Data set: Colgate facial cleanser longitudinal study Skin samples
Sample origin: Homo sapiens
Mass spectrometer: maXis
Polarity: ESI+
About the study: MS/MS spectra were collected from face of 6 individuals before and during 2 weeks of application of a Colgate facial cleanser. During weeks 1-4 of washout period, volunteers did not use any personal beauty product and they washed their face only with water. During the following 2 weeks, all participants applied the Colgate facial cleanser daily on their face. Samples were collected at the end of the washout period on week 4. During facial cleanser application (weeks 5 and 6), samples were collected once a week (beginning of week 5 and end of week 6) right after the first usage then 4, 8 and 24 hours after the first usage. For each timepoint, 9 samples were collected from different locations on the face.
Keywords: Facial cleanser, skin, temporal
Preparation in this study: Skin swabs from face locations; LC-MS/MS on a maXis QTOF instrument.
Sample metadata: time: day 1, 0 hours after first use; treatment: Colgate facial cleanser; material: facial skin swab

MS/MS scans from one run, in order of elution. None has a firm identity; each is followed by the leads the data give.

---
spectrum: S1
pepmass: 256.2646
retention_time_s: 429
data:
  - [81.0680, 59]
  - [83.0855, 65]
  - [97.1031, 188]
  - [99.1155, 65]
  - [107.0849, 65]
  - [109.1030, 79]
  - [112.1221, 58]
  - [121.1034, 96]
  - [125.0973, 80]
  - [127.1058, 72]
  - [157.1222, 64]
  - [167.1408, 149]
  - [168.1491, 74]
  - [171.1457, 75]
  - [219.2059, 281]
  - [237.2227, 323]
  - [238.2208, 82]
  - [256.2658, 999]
Low-mass fragments fit 83.0855 C6H11+.

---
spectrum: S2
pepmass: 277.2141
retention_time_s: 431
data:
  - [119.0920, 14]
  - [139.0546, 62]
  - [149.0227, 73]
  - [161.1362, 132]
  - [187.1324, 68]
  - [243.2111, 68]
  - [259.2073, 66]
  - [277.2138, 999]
Ion formula probably C18H29O2+. This scan alone may not settle the call.

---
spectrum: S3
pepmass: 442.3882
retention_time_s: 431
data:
  - [109.0640, 107, "C7H9O+"]
  - [133.0840, 146]
  - [151.0967, 880, "C6H15O4+"]
  - [215.1371, 142]
  - [221.1417, 103]
  - [231.1510, 154]
  - [235.1452, 99]
  - [246.1621, 117]
  - [247.2495, 105]
  - [345.3353, 119, "C21H45O3+ (loss of C5H7NO)"]
  - [361.3338, 449]
  - [380.8611, 119]
  - [407.3684, 105]
  - [439.2729, 97]
  - [440.3322, 101]
  - [440.3761, 113]
  - [440.4185, 109]
  - [442.3892, 999, "C26H52NO4+ (precursor)"]
Ion formula probably C26H52NO4+.

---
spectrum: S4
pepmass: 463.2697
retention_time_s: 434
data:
  - [383.3134, 999, "C21H44NaO4+ (loss of SO3)"]
  - [384.3187, 236]
  - [385.3208, 52]
  - [463.2701, 190, "C21H44NaO7S+ (precursor)"]
Likely 2-[2-(2-pentadecoxyethoxy)ethoxy]ethyl hydrogen sulfate, CCCCCCCCCCCCCCCOCCOCCOCCOS(=O)(=O)O or a close isomer (C21H44O7S, [M+Na]+). Likely class: Organic sulfuric acids and derivatives.
Possible structures for C21H44O7S [M+Na]+ (probability): 2-[2-(2-pentadecoxyethoxy)ethoxy]ethyl hydrogen sulfate, CCCCCCCCCCCCCCCOCCOCCOCCOS(=O)(=O)O: 0.71; other: 0.29

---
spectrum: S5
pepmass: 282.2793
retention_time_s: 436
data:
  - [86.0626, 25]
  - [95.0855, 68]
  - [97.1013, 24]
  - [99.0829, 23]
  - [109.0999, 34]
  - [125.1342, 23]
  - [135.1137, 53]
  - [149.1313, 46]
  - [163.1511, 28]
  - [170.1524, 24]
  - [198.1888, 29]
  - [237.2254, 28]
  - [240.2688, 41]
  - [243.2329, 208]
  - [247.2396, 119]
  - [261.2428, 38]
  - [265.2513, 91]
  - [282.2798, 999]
Ion formula C18H36NO+; adduct and structure open.

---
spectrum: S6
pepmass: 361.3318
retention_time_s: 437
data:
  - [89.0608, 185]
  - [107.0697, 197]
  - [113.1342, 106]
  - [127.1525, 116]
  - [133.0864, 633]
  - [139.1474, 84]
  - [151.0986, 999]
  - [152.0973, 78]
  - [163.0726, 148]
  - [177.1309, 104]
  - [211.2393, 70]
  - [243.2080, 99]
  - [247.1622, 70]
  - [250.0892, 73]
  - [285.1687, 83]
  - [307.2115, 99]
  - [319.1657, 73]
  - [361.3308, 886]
Ion formula probably C21H45O4+. This scan alone may not settle the call.

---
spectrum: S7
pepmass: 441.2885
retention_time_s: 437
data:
  - [133.0854, 129, "C6H13O3+"]
  - [151.0980, 527]
  - [361.3310, 999, "C21H45O4+ (loss of SO3)"]
  - [362.3347, 254]
Ion formula probably C21H45O7S+. This scan alone may not settle the call.
Possible structures for C21H44O7S [M+H]+ (probability): 2-[2-(2-pentadecoxyethoxy)ethoxy]ethyl hydrogen sulfate, CCCCCCCCCCCCCCCOCCOCCOCCOS(=O)(=O)O: 0.27; CCCCCCC(CCCC)COCCOCCOCCOCCCS(=O)(=O)O: 0.09; other: 0.64

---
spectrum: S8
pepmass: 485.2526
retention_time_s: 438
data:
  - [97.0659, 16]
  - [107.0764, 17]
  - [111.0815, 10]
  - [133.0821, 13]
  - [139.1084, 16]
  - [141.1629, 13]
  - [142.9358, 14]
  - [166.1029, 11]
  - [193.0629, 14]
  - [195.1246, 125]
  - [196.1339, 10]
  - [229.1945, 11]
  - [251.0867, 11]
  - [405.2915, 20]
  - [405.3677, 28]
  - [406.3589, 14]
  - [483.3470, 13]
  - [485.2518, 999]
Low-mass fragments fit 141.1629 C10H21+, 111.0815 C7H11O+, 97.0659 C6H9O+.
